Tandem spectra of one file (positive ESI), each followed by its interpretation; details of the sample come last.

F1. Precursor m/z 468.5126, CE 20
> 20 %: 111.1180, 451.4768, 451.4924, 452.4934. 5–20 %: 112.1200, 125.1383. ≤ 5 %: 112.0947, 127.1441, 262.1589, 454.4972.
Best ion formula, uncertain: C31H66NO+. This scan alone may not settle the call. Retention time: 6.8 min.

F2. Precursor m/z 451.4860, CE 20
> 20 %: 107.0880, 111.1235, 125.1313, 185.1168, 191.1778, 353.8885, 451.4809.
Best ion formula, uncertain: C31H63O+. This ion alone may not settle the call. Retention time: 6.8 min.

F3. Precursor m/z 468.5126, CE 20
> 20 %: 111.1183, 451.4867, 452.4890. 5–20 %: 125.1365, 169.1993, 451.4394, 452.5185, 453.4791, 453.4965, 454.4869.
Best ion formula, uncertain: C31H66NO+. This scan alone may not settle the call. Some main peaks are unassigned, so the spectrum may be mixed. Retention time: 6.8 min.

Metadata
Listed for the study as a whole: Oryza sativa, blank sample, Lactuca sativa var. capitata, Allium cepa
Instrument: Waters Xevo G2 Q-Tof
Sample: organism: Lindera praecox; tissue: leaf, stem
Data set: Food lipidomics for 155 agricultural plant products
